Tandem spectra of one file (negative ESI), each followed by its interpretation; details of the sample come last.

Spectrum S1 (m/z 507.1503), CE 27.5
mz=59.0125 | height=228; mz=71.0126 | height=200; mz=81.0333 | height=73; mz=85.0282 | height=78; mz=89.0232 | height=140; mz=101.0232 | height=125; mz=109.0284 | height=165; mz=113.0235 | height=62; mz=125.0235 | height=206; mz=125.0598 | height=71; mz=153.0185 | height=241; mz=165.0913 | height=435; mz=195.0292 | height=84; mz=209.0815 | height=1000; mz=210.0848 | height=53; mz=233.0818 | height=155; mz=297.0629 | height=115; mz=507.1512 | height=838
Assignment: Likely formula C24H28O12 ([M-H]-, ion C24H27O12-). (p = 0.71).
Assigned peaks: 125.0235 C6H5O3- | 153.0185 C7H5O4- | 165.0913 C10H13O2- | 195.0292 C9H7O5- | 209.0815 C11H13O4- | 233.0818 C13H13O4- | 507.1512 C24H27O12- precursor

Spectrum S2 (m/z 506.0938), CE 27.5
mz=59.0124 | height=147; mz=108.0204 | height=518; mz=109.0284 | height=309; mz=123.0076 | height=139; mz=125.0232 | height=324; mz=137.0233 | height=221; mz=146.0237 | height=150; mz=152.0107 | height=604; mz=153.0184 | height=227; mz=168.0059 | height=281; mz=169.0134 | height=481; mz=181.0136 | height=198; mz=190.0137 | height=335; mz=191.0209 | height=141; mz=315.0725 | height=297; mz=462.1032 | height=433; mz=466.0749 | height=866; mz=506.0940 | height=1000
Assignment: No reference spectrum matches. No confident formula. Neutral losses: CO2 to 462.1032. Low-mass fragments fit 108.0204 C4H2N3O-.

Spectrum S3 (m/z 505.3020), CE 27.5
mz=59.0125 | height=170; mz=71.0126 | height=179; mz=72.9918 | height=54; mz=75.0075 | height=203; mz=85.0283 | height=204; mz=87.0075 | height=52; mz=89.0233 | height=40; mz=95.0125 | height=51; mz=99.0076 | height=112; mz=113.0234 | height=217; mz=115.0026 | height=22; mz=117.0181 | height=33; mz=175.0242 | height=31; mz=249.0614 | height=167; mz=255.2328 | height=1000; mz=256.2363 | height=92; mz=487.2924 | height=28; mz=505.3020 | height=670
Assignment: Best ion formula, uncertain: C25H45O10-. This spectrum alone may not be enough to confirm it. (p = 0.71).
Assigned peaks: 249.0614 C9H13O8- | 255.2328 C16H31O2- | 505.3020 C25H45O10- precursor

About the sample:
Species named by the depositors: Indigofera bungeana
Acquired on: Q Exactive
Project: Reference metabolome of Indigofera bungeana, several tissues, redundant spectra removed
